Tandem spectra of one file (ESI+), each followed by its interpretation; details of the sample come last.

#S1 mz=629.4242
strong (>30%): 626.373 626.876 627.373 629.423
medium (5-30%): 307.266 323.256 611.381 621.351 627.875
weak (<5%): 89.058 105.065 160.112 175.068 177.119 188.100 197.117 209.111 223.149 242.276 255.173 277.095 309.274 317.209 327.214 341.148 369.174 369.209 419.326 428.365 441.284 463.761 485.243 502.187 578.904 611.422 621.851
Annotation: Low-mass fragments fit 160.112 C11H14N+, 105.065 C3H9N2O2+. Retention 6.0 min.

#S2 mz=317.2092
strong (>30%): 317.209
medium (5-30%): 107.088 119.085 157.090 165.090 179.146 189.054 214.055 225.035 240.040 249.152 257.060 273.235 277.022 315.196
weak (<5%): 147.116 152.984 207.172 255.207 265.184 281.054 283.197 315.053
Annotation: Tentative composition C18H30NaO3+. A better scan would help confirm this. Retention 5.9 min.

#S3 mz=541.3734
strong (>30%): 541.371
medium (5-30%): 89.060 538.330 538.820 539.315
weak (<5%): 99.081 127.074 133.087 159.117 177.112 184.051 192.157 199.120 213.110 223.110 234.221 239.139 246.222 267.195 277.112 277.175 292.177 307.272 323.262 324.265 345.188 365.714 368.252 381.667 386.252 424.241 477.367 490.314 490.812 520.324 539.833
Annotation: Low-mass fragments fit 159.117 C12H15+, 99.081 C6H11O+, 89.060 C4H9O2+. Retention 6.0 min.

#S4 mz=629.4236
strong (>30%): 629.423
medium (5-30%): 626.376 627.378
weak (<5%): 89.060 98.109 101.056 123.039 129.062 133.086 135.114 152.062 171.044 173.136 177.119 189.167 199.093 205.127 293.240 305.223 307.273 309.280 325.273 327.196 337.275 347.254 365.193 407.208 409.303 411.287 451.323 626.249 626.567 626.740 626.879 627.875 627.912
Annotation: Low-mass fragments fit 133.086 C6H13O3+, 89.060 C4H9O2+. Retention 6.0 min.

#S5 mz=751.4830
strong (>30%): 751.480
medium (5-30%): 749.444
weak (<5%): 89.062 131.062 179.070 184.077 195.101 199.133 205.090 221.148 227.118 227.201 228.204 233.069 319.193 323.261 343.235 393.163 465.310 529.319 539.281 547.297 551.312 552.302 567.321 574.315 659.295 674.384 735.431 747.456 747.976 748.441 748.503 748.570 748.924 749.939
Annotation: Tentative composition C36H72NaO14+. A better scan would help confirm this. Retention 6.1 min.

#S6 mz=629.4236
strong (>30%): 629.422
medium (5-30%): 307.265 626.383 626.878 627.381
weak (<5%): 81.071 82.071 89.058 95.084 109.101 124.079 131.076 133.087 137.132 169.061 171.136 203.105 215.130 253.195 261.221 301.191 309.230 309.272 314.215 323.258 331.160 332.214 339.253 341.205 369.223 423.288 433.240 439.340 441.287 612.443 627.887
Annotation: Low-mass fragments fit 169.061 C7H9N2O3+, 137.132 C10H17+, 109.101 C8H13+. Retention 6.0 min.

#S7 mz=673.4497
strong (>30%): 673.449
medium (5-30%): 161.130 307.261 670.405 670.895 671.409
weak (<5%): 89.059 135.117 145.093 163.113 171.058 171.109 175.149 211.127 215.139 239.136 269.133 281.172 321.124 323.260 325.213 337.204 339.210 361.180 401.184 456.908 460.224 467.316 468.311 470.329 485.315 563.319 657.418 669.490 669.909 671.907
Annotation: Low-mass fragments fit 135.117 C10H15+, 89.059 C4H9O2+. Retention 6.0 min.

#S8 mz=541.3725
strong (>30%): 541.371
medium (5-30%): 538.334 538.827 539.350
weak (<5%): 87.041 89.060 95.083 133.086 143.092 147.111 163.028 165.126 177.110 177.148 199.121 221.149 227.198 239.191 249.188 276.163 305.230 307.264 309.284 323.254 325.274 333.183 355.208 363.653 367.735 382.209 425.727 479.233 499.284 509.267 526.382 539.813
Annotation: Low-mass fragments fit 143.092 C5H11N4O+, 133.086 C6H13O3+, 89.060 C4H9O2+. Retention 6.0 min.

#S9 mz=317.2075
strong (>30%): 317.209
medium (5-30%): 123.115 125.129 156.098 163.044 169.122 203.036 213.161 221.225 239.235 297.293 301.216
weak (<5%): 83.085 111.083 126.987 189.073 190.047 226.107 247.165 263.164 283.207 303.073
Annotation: Tentative composition C18H30NaO3+. A better scan would help confirm this. Retention 5.9 min.

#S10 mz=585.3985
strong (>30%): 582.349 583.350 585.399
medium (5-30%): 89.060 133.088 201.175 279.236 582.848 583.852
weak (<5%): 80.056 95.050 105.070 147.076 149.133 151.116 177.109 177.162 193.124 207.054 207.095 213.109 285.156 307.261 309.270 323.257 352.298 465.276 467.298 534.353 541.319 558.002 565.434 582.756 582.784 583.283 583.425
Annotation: Low-mass fragments fit 147.076 C5H11N2O3+, 105.070 C8H9+, 89.060 C4H9O2+. Retention 6.0 min.

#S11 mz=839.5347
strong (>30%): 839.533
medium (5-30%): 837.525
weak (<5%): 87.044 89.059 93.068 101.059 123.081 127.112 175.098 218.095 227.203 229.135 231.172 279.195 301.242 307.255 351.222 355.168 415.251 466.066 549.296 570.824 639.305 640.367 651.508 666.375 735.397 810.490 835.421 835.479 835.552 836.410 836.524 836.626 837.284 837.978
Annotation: Tentative composition C40H80NaO16+. Another ion of the same compound would help confirm this. Retention 6.1 min.

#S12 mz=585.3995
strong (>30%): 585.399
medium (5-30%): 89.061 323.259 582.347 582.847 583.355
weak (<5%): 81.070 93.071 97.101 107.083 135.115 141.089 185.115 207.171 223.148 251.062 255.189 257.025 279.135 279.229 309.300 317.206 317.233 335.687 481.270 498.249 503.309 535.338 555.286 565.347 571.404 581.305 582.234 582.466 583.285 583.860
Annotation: Low-mass fragments fit 97.101 C7H13+, 81.070 C6H9+. Retention 5.9 min.

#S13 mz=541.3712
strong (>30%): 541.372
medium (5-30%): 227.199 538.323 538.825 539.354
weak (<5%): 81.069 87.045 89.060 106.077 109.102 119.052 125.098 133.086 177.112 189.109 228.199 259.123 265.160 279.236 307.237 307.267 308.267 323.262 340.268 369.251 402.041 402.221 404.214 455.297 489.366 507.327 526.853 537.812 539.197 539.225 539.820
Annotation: Low-mass fragments fit 133.086 C6H13O3+, 89.060 C4H9O2+, 81.069 C6H9+. Retention 6.0 min.

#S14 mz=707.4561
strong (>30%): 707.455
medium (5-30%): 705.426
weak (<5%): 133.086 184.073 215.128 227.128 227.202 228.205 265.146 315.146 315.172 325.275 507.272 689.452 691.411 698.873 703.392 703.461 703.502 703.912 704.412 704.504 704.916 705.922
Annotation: Tentative composition C34H68NaO13+. A better scan would help confirm this. Retention 6.1 min.

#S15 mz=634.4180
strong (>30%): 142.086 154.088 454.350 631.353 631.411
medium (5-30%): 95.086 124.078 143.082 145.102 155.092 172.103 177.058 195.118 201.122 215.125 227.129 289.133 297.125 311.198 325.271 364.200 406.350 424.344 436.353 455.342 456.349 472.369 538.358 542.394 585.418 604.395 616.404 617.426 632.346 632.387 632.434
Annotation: Mass differences fit H2O to 616.404. Low-mass fragments fit 95.086 C7H11+. Retention 5.9 min.
